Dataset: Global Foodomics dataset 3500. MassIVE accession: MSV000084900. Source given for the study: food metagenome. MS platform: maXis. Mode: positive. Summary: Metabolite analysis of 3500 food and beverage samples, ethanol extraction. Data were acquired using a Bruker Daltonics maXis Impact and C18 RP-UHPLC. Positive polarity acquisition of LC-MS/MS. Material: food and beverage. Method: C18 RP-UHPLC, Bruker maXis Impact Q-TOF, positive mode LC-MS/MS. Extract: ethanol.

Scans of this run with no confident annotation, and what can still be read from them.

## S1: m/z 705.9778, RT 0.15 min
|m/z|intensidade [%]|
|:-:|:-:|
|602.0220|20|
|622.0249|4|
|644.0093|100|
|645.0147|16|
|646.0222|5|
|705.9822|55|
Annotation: No confident formula. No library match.

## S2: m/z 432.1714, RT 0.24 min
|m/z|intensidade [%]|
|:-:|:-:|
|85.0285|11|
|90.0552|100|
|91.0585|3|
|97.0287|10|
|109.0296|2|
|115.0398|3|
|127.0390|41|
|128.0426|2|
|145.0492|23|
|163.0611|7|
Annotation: Low-mass fragments fit 127.0390 C6H7O3+, 97.0287 C5H5O2+, 90.0552 C3H8NO2+, 85.0285 C4H5O2+. No confident formula. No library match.

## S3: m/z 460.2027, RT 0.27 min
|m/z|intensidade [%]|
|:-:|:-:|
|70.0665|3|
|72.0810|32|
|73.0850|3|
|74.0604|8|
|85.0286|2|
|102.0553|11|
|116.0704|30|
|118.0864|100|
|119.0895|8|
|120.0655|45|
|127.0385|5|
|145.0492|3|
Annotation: Best ion formula, uncertain: C17H34NO13+. Another ion of the same compound would help confirm this. (p = 0.79).
Annotated peaks: 72.0810 C4H10N+ | 74.0604 C3H8NO+ | 102.0553 C4H8NO2+ | 116.0704 C5H10NO2+ | 118.0864 C5H12NO2+ | 120.0655 C4H10NO3+ | 127.0385 C6H7O3+

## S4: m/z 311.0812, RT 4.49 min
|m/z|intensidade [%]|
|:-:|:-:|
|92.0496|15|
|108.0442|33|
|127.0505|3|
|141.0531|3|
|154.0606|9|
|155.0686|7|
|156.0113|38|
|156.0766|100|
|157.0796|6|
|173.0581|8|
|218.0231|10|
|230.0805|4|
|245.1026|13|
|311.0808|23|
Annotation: [M+H]+ of C12H14N4O4S, probably Sulfadimethoxine, COc1cc(NS(=O)(=O)c2ccc(N)cc2)nc(OC)n1. (p = 0.79).
Annotated peaks: 92.0496 C6H6N+ (*c1ccc(N)cc1) | 108.0442 C6H6NO+ | 154.0606 C6H8N3O2+ (*Nc1cc(OC)nc(OC)n1) | 156.0113 C6H6NO2S+ (*S(=O)(=O)c1ccc(N)cc1) | 156.0766 C6H10N3O2+ (*Nc1cc(OC)nc(OC)n1) | 218.0231 C6H8N3O4S+ (*S(=O)(=O)Nc1cc(OC)nc(OC)n1) | 245.1026 C12H13N4O2+ | 311.0808 C12H15N4O4S+ (precursor)
Candidates for C12H14N4O4S [M+H]+, with the chance of each: Sulfadimethoxine, COc1cc(NS(=O)(=O)c2ccc(N)cc2)nc(OC)n1, p=0.79 | sulphamoprine, COc1cc(OC)nc(NS(=O)(=O)c2ccc(N)cc2)n1, p=0.09 | Sulfadoxine, COc1ncnc(NS(=O)(=O)c2ccc(N)cc2)c1OC, p=0.05 | other, p=0.07

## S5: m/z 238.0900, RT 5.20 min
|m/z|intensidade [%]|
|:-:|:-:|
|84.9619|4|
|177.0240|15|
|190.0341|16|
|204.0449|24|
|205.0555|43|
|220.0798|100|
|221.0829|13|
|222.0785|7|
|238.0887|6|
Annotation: Best ion formula, uncertain: C12H16NO2S+. (p = 0.70).
Annotated peaks: 177.0240 C9H7NOS+• | 205.0555 C11H11NOS+• | 220.0798 C12H14NOS+ | 238.0887 C12H16NO2S+ (precursor)

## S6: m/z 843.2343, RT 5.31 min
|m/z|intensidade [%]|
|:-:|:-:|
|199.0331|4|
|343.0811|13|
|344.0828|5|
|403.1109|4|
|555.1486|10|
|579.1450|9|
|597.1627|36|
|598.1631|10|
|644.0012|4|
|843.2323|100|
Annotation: [M+Na]+ of C38H44O20; a weak lead is COc1cc(C=CC(=O)OCC2OC(COC(C)=O)(OC3OC(COC(C)=O)C(O)C(O)C3OC(C)=O)C(OC(=O)C=Cc3ccc(O)c(OC)c3)C2O)ccc1O or something close to it. Class: Carboxylic acids and derivatives. (p = 0.52).
Annotated peaks: 343.0811 C18H15O7+ | 579.1450 C28H28NaO12+ | 843.2323 C38H44NaO20+ (precursor)
Candidates for C38H44O20 [M+Na]+, with the chance of each: COc1cc(C=CC(=O)OCC2OC(COC(C)=O)(OC3OC(COC(C)=O)C(O)C(O)C3OC(C)=O)C(OC(=O)C=Cc3ccc(O)c(OC)c3)C2O)ccc1O, p=0.08 | COc1cc(C=CC(=O)OCC2OC(CO)(OC3OC(COC(C)=O)C(O)C(O)C3OC(C)=O)C(OC(=O)C=Cc3ccc(O)c(OC)c3)C2OC(C)=O)ccc1O (in silico), p=0.06 | COc1cc(C=CC(=O)OCC2OC(CO)(OC3OC(COC(C)=O)C(O)C(OC(C)=O)C3O)C(OC(=O)C=Cc3ccc(O)c(OC)c3)C2OC(C)=O)ccc1O (in silico), p=0.03 | other, p=0.83

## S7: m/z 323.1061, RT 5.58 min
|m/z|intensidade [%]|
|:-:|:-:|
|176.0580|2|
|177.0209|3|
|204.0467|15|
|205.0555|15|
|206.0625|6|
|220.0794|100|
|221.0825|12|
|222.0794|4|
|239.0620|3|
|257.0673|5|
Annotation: Ion C15H19N2O4S+, likely [M+H]+ of C15H18N2O4S; structure open. (p = 0.74).
Annotated peaks: 205.0555 C11H11NOS+• | 206.0625 C11H12NOS+ | 220.0794 C12H14NOS+

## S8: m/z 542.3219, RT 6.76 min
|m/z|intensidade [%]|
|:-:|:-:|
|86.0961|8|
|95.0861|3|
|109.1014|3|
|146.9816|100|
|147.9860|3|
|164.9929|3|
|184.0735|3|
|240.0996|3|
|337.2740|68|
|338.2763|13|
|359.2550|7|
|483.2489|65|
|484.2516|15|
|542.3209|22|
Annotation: Ion C26H50NNaO7P+, likely [M+Na]+ of C26H50NO7P; structure open. (p = 1.00).
Annotated peaks: 86.0961 C5H12N+ | 146.9816 C2H5NaO4P+ | 337.2740 C21H37O3+ | 359.2550 C21H36NaO3+ | 483.2489 C23H41NaO7P+ | 542.3209 C26H50NNaO7P+ (precursor)

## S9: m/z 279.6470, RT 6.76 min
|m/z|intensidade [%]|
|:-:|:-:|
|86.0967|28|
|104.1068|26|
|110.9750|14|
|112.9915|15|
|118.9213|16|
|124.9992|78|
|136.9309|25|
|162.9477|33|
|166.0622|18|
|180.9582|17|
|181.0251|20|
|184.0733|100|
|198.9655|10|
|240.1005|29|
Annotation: Likely inorganic or metal-containing ion. This scan alone may not settle the call. (p = 0.78)

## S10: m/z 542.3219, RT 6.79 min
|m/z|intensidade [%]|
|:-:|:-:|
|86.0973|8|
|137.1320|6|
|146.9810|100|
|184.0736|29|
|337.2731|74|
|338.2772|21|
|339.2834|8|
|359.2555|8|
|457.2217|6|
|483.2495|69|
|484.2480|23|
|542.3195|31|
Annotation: Ion C26H50NNaO7P+, likely [M+Na]+ of C26H50NO7P; structure open. Class: Glycerophospholipids. (p = 0.99).
Annotated peaks: 86.0973 C5H12N+ | 137.1320 C10H17+ | 146.9810 C2H5NaO4P+ | 337.2731 C21H37O3+ | 359.2555 C21H36NaO3+ | 483.2495 C23H41NaO7P+ | 542.3195 C26H50NNaO7P+ (precursor)

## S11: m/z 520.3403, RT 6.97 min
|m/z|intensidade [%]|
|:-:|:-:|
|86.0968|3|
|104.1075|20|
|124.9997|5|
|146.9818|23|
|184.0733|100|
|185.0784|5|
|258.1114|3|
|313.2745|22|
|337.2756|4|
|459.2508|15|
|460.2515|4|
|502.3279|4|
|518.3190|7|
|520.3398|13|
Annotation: A weak lead: LPC 18:2, C26H50NO7P, [M+H]+. (p = 0.54).
Annotated peaks: 104.1075 C5H14NO+ | 124.9997 C2H6O4P+ | 313.2745 C19H37O3+ | 520.3398 C26H51NO7P+ (precursor)

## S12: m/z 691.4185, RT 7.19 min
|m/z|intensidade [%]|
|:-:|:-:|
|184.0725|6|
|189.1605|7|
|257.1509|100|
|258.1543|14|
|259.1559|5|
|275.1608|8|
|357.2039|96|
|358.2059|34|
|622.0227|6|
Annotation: Best ion formula, uncertain: C40H60NaO8+. Class: Prenol lipids. (p = 0.82).
Annotated peaks: 257.1509 C15H22NaO2+ | 275.1608 C15H24NaO3+ | 357.2039 C20H30NaO4+

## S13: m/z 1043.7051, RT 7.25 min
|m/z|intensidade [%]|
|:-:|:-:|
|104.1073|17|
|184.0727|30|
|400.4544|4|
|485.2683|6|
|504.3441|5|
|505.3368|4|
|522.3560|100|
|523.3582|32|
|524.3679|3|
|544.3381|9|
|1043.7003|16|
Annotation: Ion formula C52H105N2O14P2+; adduct and structure open. Some main peaks are unassigned, so the spectrum may be mixed.

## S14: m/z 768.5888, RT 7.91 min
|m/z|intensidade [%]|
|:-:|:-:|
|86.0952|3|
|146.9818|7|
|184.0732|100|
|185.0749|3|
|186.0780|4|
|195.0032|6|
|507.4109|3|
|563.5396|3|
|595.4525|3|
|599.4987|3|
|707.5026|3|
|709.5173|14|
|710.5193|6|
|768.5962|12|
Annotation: Best ion formula, uncertain: C44H83NO7P+. Another ion of the same compound would help confirm this. (p = 0.54).
Annotated peaks: 709.5173 C41H74O7P+ | 768.5962 C44H83NO7P+ (precursor)

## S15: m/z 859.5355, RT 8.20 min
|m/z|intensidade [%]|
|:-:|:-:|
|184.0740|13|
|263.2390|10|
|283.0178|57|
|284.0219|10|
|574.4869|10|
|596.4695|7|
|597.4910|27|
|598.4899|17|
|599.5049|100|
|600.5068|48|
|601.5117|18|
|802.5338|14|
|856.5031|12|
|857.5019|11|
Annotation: Ion C45H80O13P+, likely [M+H]+ of C45H79O13P; structure open.

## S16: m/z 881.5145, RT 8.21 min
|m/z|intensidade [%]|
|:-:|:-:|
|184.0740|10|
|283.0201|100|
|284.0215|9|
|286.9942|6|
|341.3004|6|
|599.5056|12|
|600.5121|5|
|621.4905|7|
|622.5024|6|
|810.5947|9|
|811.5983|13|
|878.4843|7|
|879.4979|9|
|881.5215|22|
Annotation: A weak lead: PI 36:4, C45H79O13P, [M+Na]+. Another ion of the same compound would help confirm this. (p = 0.56).
Annotated peaks: 599.5056 C39H67O4+ | 881.5215 C45H79NaO13P+ (precursor)

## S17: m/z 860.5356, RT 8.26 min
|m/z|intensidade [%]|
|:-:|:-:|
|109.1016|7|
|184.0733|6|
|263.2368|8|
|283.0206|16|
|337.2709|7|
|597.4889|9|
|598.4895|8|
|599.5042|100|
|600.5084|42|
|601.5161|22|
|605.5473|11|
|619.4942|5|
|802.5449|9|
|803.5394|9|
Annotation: A weak lead: PI 36:4, C45H79O13P, [M+H]+. What was isolated is the M+1 isotope of that ion. (p = 0.55)

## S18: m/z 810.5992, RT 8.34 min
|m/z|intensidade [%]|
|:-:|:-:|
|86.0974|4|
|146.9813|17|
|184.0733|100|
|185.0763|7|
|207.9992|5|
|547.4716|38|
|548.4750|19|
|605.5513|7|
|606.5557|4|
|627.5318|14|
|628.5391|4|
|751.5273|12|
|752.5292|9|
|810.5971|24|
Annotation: Ion C46H85NO8P+, likely [M+H]+ of C46H84NO8P; structure open. This scan alone may not settle the call. (p = 0.70).
Annotated peaks: 547.4716 C35H63O4+ | 605.5513 C39H73O4+ | 751.5273 C43H76O8P+ | 810.5971 C46H85NO8P+ (precursor)

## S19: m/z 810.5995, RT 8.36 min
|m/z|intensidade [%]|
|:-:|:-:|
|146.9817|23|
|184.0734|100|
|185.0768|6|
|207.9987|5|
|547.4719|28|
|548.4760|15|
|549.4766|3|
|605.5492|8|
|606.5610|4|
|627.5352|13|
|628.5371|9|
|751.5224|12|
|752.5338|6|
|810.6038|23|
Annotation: Ion C46H85NO8P+, likely [M+H]+ of C46H84NO8P; structure open. Class: Glycerophospholipids. (p = 0.76).
Annotated peaks: 547.4719 C35H63O4+ | 605.5492 C39H73O4+ | 627.5352 C41H71O4+ | 810.6038 C46H85NO8P+ (precursor)

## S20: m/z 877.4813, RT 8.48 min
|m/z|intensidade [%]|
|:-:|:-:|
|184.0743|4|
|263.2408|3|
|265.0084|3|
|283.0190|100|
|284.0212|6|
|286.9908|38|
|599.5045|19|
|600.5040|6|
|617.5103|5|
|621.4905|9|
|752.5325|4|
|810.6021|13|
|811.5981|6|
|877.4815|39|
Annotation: A weak lead: PI 36:6, C45H75O13P, [M+Na]+. (p = 0.53).
Annotated peaks: 283.0190 C6H13NaO9P+ | 599.5045 C39H67O4+ | 617.5103 C37H70NaO5+ | 877.4815 C45H75NaO13P+ (precursor)

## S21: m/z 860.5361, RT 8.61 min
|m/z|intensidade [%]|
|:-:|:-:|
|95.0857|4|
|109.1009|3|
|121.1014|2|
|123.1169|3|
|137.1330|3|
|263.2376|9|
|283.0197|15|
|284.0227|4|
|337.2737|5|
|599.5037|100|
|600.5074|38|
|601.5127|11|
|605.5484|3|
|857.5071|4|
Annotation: A weak lead: PI 34:1, C43H81O13P, [M+Na]+. What was isolated is the M+1 isotope of that ion. (p = 0.53)

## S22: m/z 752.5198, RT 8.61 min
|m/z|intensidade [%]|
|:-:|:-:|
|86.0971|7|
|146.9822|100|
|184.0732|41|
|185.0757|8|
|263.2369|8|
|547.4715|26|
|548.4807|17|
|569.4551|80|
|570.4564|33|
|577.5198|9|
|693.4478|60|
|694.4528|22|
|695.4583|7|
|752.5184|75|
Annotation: Ion C40H76NNaO8P+, likely [M+Na]+ of C40H76NO8P; structure open. (p = 0.81).
Annotated peaks: 86.0971 C5H12N+ | 146.9822 C2H5NaO4P+ | 263.2369 C18H31O+ | 577.5198 C37H69O4+ | 693.4478 C37H67NaO8P+ | 752.5184 C40H76NNaO8P+ (precursor)

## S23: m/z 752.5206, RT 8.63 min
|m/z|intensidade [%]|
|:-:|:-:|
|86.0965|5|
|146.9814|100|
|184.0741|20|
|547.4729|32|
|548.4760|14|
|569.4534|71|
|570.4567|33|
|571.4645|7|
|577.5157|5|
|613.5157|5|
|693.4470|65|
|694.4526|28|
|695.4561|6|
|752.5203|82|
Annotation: Ion C40H76NNaO8P+, likely [M+Na]+ of C40H76NO8P; structure open. (p = 0.81).
Annotated peaks: 86.0965 C5H12N+ | 146.9814 C2H5NaO4P+ | 547.4729 C35H63O4+ | 577.5157 C35H70NaO4+ | 613.5157 C38H70NaO4+ | 693.4470 C37H67NaO8P+ | 752.5203 C40H76NNaO8P+ (precursor)

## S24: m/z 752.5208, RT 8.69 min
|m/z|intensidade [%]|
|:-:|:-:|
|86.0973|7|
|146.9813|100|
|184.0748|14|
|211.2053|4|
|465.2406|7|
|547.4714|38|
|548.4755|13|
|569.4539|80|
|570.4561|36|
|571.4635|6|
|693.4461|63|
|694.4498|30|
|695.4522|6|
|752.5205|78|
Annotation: Ion C40H76NNaO8P+, likely [M+Na]+ of C40H76NO8P; structure open. Class: Glycerophospholipids. (p = 0.82).
Annotated peaks: 86.0973 C5H12N+ | 146.9813 C2H5NaO4P+ | 693.4461 C37H67NaO8P+

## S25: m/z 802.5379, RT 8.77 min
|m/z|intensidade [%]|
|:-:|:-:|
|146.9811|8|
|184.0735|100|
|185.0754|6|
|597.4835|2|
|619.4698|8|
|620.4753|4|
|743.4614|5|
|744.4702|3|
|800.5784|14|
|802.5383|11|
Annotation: Best ion formula, uncertain: C44H78NNaO8P+. (p = 0.87).
Annotated peaks: 146.9811 C2H5NaO4P+ | 743.4614 C41H69NaO8P+ | 802.5383 C44H78NNaO8P+ (precursor)

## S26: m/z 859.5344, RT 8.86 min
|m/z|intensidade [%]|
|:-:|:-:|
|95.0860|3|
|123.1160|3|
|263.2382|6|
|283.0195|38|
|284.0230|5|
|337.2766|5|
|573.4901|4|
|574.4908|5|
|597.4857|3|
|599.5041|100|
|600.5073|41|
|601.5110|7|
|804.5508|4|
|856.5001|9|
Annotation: Best ion formula, uncertain: C43H81NaO13P+. This scan alone may not settle the call. (p = 0.50).
Annotated peaks: 283.0195 C6H13NaO9P+ | 573.4901 C37H65O4+ | 599.5041 C39H67O4+

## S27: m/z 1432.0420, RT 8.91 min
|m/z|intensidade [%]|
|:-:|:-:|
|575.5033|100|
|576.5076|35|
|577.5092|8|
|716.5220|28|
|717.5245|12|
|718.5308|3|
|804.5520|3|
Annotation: Ion formula C78H149N2O16P2+; adduct and structure open. Another ion of the same compound would help confirm this. Some main peaks are unassigned, so the spectrum may be mixed.

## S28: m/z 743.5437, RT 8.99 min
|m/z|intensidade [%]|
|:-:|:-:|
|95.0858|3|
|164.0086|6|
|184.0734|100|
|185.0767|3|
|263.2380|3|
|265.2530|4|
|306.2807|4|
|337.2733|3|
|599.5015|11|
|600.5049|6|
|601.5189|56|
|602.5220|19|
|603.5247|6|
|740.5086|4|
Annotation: Best ion formula, uncertain: C41H77NO8P+. What was isolated is the M+1 isotope of that ion. (p = 0.51)

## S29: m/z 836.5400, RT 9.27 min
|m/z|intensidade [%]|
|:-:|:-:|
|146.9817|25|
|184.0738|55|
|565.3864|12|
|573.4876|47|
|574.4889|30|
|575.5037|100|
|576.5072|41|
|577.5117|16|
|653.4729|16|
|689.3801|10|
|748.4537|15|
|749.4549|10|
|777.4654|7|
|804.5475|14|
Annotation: Probably PC 36:4;O2, C44H80NO10P, as [M+Na]+. This scan alone may not settle the call. (p = 0.72).
Annotated peaks: 146.9817 C2H5NaO4P+ | 575.5037 C37H67O4+ | 748.4537 C39H68NNaO9P+ | 777.4654 C41H71NaO10P+
